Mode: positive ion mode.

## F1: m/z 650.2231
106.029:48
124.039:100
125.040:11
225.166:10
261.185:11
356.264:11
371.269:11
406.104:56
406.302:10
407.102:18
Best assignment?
Best ion formula, uncertain: C34H36NO12+. Estimated probability 0.67. Retention time: 380 s.
Annotated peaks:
106.029 C6H4NO+
124.039 C6H6NO2+
261.185 C17H25O2+
406.104 C23H18O7+•
Possible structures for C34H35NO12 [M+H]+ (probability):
0.22 CC12CC3OC(=O)C1COC14OC5(C2C1=O)C(O)(CCC1C4CC(O)C2(OC(=O)c4cccnc4)CC=CC(=O)C12C)C(=O)OC35C
0.78 none of these

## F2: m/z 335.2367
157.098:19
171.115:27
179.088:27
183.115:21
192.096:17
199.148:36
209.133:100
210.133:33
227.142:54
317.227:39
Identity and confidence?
The ion is C24H31O+. May be an in-source fragment. Retention time: 394 s.

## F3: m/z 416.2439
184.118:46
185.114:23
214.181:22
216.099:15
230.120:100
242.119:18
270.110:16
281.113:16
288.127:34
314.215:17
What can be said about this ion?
No confident match or formula. Retention time: 398 s.

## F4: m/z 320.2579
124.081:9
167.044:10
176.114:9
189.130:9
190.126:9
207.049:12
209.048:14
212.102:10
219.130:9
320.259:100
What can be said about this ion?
Best ion formula, uncertain: C20H34NO2+. Retention time: 401 s.

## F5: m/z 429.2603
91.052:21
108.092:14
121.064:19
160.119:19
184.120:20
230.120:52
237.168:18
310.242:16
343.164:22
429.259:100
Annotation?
Best ion formula, uncertain: C24H38NaO5+. A better scan would help confirm this. Much of the strong signal is not assigned to this ion. Retention time: 402 s.

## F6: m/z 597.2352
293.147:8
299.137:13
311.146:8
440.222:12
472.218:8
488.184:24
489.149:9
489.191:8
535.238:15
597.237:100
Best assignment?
Likely para-Hydroxyatorvastatin, CC(C)c1c(C(=O)Nc2ccc(O)cc2)c(-c2ccccc2)c(-c2ccc(F)cc2)n1CCC(O)CC(O)CC(=O)O (C33H35FN2O6, [M+Na]+). Likely class: Pyrroles. This ion alone may not settle the call. Estimated probability 0.78. Retention time: 410 s.
Annotated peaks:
489.191 C30H27FN2NaO2+ loss of C3H8O4
597.237 C33H35FN2NaO6+ precursor

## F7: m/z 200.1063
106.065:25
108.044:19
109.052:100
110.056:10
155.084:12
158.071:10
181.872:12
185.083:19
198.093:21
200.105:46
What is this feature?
Likely formula C13H13NO ([M+H]+, ion C13H14NO+). Estimated probability 0.81. Retention time: 412 s.
Annotated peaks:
106.065 C7H8N+ loss of C6H6O
108.044 C6H6NO+ loss of C7H8
109.052 C6H7NO+•
185.083 C12H11NO+•
200.105 C13H14NO+ precursor

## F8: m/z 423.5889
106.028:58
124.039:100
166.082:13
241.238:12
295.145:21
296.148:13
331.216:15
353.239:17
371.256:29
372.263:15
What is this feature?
Low-mass fragments fit 124.039 C6H6NO2+. Retention time: 420 s.

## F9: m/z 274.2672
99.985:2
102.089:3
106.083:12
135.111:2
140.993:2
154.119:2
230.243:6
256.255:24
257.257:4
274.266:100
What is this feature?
No annotation. Retention time: 423 s.

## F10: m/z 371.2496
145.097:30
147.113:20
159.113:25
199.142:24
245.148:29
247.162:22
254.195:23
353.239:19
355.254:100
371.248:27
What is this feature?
Mass differences fit H2O to 353.239. Retention time: 423 s.

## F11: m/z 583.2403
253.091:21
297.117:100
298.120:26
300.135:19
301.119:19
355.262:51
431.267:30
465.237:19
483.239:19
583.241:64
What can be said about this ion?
No annotation. Retention time: 424 s.

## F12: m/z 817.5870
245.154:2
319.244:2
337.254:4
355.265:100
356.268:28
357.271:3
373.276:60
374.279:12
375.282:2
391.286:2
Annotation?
Best ion formula, uncertain: C48H81O10+. A better scan would help confirm this. Retention time: 426 s.

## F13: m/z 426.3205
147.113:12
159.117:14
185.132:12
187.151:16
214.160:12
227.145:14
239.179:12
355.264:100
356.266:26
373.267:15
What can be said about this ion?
Likely cholic acid, CC(CCC(=O)O)C1CCC2C3C(O)CC4CC(O)CCC4(C)C3CC(O)C12C or a close isomer (C24H40O5, [M+NH4]+). Likely class: Steroids and steroid derivatives. Estimated probability 0.76. Retention time: 437 s.
Annotated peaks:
159.117 C12H15+
185.132 C14H17+
214.160 C15H20N+
355.264 C24H35O2+ loss of H9NO3
Possible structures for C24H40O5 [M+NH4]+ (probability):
0.28 cholic acid, CC(CCC(=O)O)C1CCC2C3C(O)CC4CC(O)CCC4(C)C3CC(O)C12C
0.08 avicholic acid, CC(CCC(=O)O)C1C(O)CC2C3C(O)CC4CC(O)CCC4(C)C3CCC21C
0.05 1beta,3alpha,7alpha-Trihydroxy-5beta-cholan-24-oic Acid, CC(CCC(=O)O)C1CCC2C3C(O)CC4CC(O)CC(O)C4(C)C3CCC12C
0.03 CC(CCC(=O)O)C1CC(O)C2C3CCC4CC(O)CCC4(C)C3C(O)CC12C
0.03 3alpha,12alpha,16alpha-Trihydroxy-5beta-cholan-24-oic Acid, CC(CCC(=O)O)C1C(O)CC2C3CCC4CC(O)CCC4(C)C3CC(O)C21C
0.53 none of these

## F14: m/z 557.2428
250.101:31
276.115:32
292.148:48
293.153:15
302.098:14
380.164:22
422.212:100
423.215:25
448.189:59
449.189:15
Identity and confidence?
Likely formula C33H33FN2O5 ([M+H]+, ion C33H34FN2O5+). Likely class: Pyrroles. Estimated probability 0.96. Retention time: 439 s.
Annotated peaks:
250.101 C17H13FN+
292.148 C20H19FN+
302.098 C20H13FNO+
Possible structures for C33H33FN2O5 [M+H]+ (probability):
0.14 O-Hydroxyatorvastatin lactone, CC(C)c1c(C(=O)Nc2ccccc2O)c(-c2ccccc2)c(-c2ccc(F)cc2)n1CCC1CC(O)CC(=O)O1
0.13 P-Hydroxyatorvastatin lactone, CC(C)c1c(C(=O)Nc2ccc(O)cc2)c(-c2ccccc2)c(-c2ccc(F)cc2)n1CCC1CC(O)CC(=O)O1
0.06 CC(C)c1c(C(=O)Nc2ccc(O)cc2)c(-c2ccccc2)c(-c2ccc(F)cc2)n1CCC(O)CC=CC(=O)O (in silico)
0.67 none of these

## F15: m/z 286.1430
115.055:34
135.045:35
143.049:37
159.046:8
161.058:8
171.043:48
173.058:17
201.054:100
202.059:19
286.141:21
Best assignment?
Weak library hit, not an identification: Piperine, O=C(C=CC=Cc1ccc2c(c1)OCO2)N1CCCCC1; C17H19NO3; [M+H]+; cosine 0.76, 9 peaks. Low-mass fragments fit 115.055 C9H7+. Retention time: 454 s.

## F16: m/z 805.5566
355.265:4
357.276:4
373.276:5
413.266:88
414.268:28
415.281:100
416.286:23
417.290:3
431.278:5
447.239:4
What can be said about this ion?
Best ion formula, uncertain: C48H78NaO8+. Likely class: Steroids and steroid derivatives. Estimated probability 0.64. Retention time: 465 s.
Annotated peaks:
431.278 C26H39O5+
Possible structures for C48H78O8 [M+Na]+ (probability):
0.13 CC(CCC(=O)OC1CCC2(C)C(C1)CC(O)C1C2CC(O)C2(C)C(C(C)CCC(=O)O)CCC12)C1CCC2C3CCC4CC(O)CCC4(C)C3CC(O)C12C
0.11 CC(CCC(=O)OC1CCC2(C)C(C1)CC(O)C1C2CC(O)C2(C)C(C(C)CCC(=O)O)CCC12)C1CCC2C3C(O)CC4CC(O)CCC4(C)C3CCC12C
0.76 none of these

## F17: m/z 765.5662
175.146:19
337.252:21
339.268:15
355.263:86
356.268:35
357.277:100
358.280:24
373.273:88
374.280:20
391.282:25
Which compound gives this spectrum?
Likely formula C48H76O7 ([M+H]+, ion C48H77O7+). Estimated probability 0.72. Retention time: 465 s.
Annotated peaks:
337.252 C24H33O+
339.268 C24H35O+
355.263 C24H35O2+
357.277 C24H37O2+
373.273 C24H37O3+
374.280 C24H38O3+•
391.282 C24H39O4+
Possible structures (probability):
0.26 CC(CCC(=O)OC1CCC2(C)C(C1)CC(O)C1C2CCC2(C)C(C(C)CCC(=O)O)CCC12)C1CCC2C3C(=O)CC4CC(O)CCC4(C)C3CCC12C as [M+H]+
0.09 CC(CCC(=O)O)C1CCC2C3C(O)CC4CC(OC(=O)CCC(C)C5CCC6C7C(O)CC8CC(O)CCC8(C)C7CC(O)C56C)CCC4(C)C3CCC12C as [M+H-H2O]+
0.04 CC(CCC(=O)OC1CCC2(C)C(CCC3C2CC(O)C2(C)C(C(C)CCC(=O)O)CCC32)C1)C1CCC2C3CCC4CC(O)CCC4(C)C3CC(=O)C12C as [M+H]+
0.03 CC(CCC(=O)O)C1CCC2C3C(O)CC4CC(OC(=O)CCC(C)C5CCC6C7CCC8CC(O)CCC8(C)C7CC(=O)C56C)CCC4(C)C3CCC12C as [M+H]+ (in silico)
0.58 none of these

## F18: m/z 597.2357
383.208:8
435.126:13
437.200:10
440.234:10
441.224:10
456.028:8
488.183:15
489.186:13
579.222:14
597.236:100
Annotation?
The ion is C33H35FN2NaO6+. This ion alone may not settle the call. Retention time: 478 s.

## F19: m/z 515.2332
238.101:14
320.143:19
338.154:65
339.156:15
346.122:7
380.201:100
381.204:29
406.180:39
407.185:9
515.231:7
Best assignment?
Likely formula C31H31FN2O4 ([M+H]+, ion C31H32FN2O4+). Estimated probability 0.84. Retention time: 479 s.
Annotated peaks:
238.101 C16H13FN+
346.122 C22H17FNO2+ loss of C9H15NO2
515.231 C31H32FN2O4+ precursor
Possible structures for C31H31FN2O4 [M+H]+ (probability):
0.16 CC(C)c1c(C(=O)Nc2ccc(O)cc2)c(-c2ccccc2)c(-c2ccc(F)cc2)n1CCCCC(=O)O (in silico)
0.84 none of these

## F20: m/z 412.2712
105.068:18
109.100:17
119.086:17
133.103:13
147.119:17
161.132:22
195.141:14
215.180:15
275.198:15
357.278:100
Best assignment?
Low-mass fragments fit 161.132 C12H17+, 109.100 C8H13+. Retention time: 504 s.

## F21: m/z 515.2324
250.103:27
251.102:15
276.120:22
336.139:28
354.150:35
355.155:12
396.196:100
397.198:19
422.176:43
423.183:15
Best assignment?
[M+H]+ of C31H31FN2O4; best candidate, uncertain: CC(C)c1c(C(=O)Nc2ccccc2)c(-c2ccccc2)c(-c2ccc(F)cc2)n1CCC(O)CC(=O)O. Estimated probability 0.67. Retention time: 512 s.
Annotated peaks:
250.103 C17H13FN+
251.102 C12H15N2O4+
336.139 C21H19FNO2+ loss of C10H13NO2
354.150 C21H21FNO3+ loss of C10H11NO
Possible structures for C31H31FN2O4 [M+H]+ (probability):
0.67 CC(C)c1c(C(=O)Nc2ccccc2)c(-c2ccccc2)c(-c2ccc(F)cc2)n1CCC(O)CC(=O)O
0.33 none of these

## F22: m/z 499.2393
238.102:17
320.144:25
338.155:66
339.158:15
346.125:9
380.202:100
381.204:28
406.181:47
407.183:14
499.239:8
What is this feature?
Likely CC(C)c1c(C(=O)Nc2ccccc2)c(-c2ccccc2)c(-c2ccc(F)cc2)n1CCCCC(=O)O (C31H31FN2O3, [M+H]+). Likely class: Pyrroles. Estimated probability 0.74. Retention time: 564 s.
Annotated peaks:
238.102 C16H13FN+
380.202 C24H27FNO2+ loss of C7H5NO
406.181 C25H25FNO3+ loss of C6H7N
499.239 C31H32FN2O3+ precursor
Possible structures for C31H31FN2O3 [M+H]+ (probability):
0.74 CC(C)c1c(C(=O)Nc2ccccc2)c(-c2ccccc2)c(-c2ccc(F)cc2)n1CCCCC(=O)O
0.26 none of these

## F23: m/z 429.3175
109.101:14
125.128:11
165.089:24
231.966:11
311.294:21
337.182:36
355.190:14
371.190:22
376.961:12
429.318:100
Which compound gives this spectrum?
Low-mass fragments fit 109.101 C8H13+. Retention time: 626 s.

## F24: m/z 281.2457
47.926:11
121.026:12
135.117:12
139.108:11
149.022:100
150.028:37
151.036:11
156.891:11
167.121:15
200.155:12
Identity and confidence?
Low-mass fragments fit 135.117 C10H15+. Retention time: 680 s.

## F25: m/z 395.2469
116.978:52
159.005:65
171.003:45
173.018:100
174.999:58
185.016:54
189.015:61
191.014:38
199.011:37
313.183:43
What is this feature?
Unknown. Retention time: 744 s.

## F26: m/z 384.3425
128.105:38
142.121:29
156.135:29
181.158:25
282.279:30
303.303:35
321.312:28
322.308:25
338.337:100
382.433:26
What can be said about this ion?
Mass differences fit CH2O2 to 338.337. Retention time: 754 s.

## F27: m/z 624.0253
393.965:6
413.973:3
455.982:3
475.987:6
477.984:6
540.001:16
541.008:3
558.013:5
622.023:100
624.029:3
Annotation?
Reads as inorganic or metal-containing ion. Estimated probability 0.80. Retention time: 767 s.

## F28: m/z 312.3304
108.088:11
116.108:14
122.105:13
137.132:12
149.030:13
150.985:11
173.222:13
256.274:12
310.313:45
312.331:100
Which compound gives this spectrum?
Not annotated. Retention time: 787 s.

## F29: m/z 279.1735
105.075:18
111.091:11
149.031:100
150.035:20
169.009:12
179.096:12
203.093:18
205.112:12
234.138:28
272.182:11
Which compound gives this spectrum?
Unknown. Retention time: 807 s.

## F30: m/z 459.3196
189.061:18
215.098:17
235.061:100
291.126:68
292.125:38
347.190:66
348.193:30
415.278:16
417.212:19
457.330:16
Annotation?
Unknown. Retention time: 813 s.

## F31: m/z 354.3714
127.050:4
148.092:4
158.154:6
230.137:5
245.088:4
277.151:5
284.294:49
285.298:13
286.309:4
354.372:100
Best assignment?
[M+H]+ of C23H47NO; a weak lead is N-undecyldodecanamide, CCCCCCCCCCCNC(=O)CCCCCCCCCCC or something close to it. Estimated probability 0.50. Retention time: 829 s.
Annotated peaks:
158.154 C9H20NO+ loss of C14H28
284.294 C18H38NO+ loss of C5H10
286.309 C18H40NO+ loss of C5H8
354.372 C23H48NO+ precursor

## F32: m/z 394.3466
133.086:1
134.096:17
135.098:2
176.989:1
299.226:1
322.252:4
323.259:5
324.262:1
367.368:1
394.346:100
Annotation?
[M+H]+ of C28H43N; a weak lead is DODPA, CC(C)(C)CC(C)(C)c1ccc(Nc2ccc(C(C)(C)CC(C)(C)C)cc2)cc1 or something close to it. This spectrum alone may not be enough to confirm it. Estimated probability 0.56. Retention time: 844 s.
Annotated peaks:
134.096 C9H12N+
322.252 C23H32N+ loss of C5H12
323.259 C23H33N+•
394.346 C28H44N+ precursor
Possible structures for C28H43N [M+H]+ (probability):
0.36 DODPA, CC(C)(C)CC(C)(C)c1ccc(Nc2ccc(C(C)(C)CC(C)(C)C)cc2)cc1
0.64 none of these

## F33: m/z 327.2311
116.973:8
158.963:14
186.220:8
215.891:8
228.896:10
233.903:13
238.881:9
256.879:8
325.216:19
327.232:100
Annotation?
Unknown. Retention time: 859 s.

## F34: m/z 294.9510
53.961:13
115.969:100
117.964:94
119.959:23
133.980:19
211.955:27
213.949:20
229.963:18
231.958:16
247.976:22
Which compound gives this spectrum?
Reads as inorganic or metal-containing ion. Estimated probability 0.65. Retention time: 906 s.

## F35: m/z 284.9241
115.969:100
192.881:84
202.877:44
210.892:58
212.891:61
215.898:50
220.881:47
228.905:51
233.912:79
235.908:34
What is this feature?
Reads as inorganic or metal-containing ion. Estimated probability 0.65. Retention time: 917 s.

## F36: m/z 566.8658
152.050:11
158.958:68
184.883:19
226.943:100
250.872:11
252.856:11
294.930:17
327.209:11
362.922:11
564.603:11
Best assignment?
Ranked ion formulas (unconfirmed): C11H13BrKO17S+ (score 0.67, explains 58%). The first would be C11H13BrO17S as [M+K]+. Under C11H13BrKO17S+: fragment formulas: 252.856 C3H3BrKO4S+, 226.943 C2H4KO10+, 158.958 CH3O7S+. Retention time: 974 s.

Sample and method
Source: Homo sapiens
Instrument: maXis
Preparation in this study: C18 reversed-phase LC-MS/MS, positive polarity, maXis instrument.
Material: stool
Clinical group: inflammatory bowel disease
Method: C18 LC-MS/MS, positive mode, maXis
Title: IBD Biobank Stool Samples - C18-LC-MS/MS Positive Polarity
MassIVE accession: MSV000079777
